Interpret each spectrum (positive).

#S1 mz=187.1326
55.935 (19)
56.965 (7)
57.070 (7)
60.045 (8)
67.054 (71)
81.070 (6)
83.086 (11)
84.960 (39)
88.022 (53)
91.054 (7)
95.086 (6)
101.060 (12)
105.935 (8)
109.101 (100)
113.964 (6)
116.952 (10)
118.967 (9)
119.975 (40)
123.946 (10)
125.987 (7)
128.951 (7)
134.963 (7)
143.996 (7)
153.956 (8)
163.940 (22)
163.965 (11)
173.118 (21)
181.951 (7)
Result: Likely formula C10H18O3 ([M+H]+, ion C10H19O3+). (p = 0.77). RT = 5.2 min.
Peaks: 57.070: C4H9+ (C6H10O3 lost) | 67.054: C5H7+ (C5H12O3 lost) | 81.070: C6H9+ (C4H10O3 lost) | 83.086: C6H11+ (C4H8O3 lost) | 91.054: C7H7+ (C3H12O3 lost) | 95.086: C7H11+ (C3H8O3 lost) | 101.060: C5H9O2+ (C5H10O lost) | 109.101: C8H13+ (C2H6O3 lost) | 173.118: C9H17O3+ (CH2 lost)

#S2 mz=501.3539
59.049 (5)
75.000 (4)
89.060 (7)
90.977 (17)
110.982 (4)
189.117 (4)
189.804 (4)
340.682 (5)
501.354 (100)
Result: By mass alone: 89.060 C4H9O2+, 59.049 C3H7O+. Possible markers: 89.060 (polyethylene glycol unit). Formula: undetermined. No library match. RT = 7.6 min

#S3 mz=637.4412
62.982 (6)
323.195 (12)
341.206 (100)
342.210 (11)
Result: Ranked ion formulas (unconfirmed): C35H61N2O8+, score 0.12. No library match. RT = 6.3 min

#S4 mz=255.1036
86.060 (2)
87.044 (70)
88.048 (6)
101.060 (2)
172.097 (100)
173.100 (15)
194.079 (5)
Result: By mass alone: 87.044 C4H7O2+. Formula: undetermined. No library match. RT = 9.5 min

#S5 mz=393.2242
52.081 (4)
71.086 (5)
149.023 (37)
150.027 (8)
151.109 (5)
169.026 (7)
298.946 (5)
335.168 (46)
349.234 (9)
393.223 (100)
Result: Best ion formula, uncertain: C20H34NaO6+. This spectrum alone may not be enough to confirm it. (p = 0.55). RT = 6.6 min.
Peaks: 71.086: C5H11+ | 149.023: C8H5O3+ | 151.109: C8H16NaO+ | 349.234: C19H34NaO4+ (CO2 lost) | 393.223: C20H34NaO6+ (precursor)

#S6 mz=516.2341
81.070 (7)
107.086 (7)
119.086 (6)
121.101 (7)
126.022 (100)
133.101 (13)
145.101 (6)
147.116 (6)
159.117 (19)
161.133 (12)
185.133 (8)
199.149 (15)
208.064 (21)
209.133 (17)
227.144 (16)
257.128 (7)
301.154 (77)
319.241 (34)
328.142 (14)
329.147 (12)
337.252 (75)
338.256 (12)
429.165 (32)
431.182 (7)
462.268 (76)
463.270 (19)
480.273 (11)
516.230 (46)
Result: By mass alone: 161.133 C12H17+, 159.117 C12H15+, 147.116 C11H15+, 145.101 C11H13+, 133.101 C10H13+, 121.101 C9H13+, 119.086 C9H11+, 107.086 C8H11+, 81.070 C6H9+. Formula: undetermined. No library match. RT = 4.1 min

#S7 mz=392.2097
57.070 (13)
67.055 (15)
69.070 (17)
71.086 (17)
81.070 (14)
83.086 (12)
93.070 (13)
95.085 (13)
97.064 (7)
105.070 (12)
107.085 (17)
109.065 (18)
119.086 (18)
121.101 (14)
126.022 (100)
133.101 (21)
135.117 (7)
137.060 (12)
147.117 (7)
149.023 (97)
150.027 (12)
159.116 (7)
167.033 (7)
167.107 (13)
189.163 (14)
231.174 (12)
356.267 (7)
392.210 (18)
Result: A weak lead: FA 16:2;O2 amide of taurine, C18H33NO6S, [M+H]+. (p = 0.51). RT = 4.1 min.
Peaks: 57.070: C4H9+ | 67.055: C5H7+ | 69.070: C5H9+ | 71.086: C5H11+ | 81.070: C6H9+ | 83.086: C6H11+ | 93.070: C7H9+ | 95.085: C7H11+ | 97.064: C6H9O+ | 105.070: C8H9+ | 107.085: C8H11+ | 109.065: C7H9O+ | 119.086: C9H11+ | 121.101: C9H13+ | 126.022: C2H8NO3S+ | 133.101: C10H13+ | 135.117: C10H15+ | 137.060: C8H9O2+ | 147.117: C11H15+ | 149.023: C8H5O3+ | 159.116: C12H15+ | 167.033: C8H7O4+ | 167.107: C10H15O2+ | 189.163: C14H21+ | 231.174: C16H23O+ (C2H11NO5S lost) | 392.210: C18H34NO6S+ (precursor)

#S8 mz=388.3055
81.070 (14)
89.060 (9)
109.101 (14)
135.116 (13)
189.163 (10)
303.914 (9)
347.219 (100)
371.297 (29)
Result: Composition C21H42NO5+; not identified further. A better scan would help confirm this. Much of the strong signal is not assigned to this ion. RT = 6.0 min

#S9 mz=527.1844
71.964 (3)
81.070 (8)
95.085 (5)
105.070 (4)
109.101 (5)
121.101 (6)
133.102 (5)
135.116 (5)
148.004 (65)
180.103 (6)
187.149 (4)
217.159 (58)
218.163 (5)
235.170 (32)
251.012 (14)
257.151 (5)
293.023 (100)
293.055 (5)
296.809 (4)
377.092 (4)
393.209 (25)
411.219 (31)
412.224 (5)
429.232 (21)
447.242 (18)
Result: By mass alone: 121.101 C9H13+, 95.085 C7H11+, 81.070 C6H9+. Formula: undetermined. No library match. RT = 4.3 min

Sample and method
Sample origin: Mus musculus
Acquired on: Q Exactive
Preparation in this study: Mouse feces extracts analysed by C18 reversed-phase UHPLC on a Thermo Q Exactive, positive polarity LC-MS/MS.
Sample metadata: medium: high-fat diet; material: feces
Project: SEED - Fpr1
Accession: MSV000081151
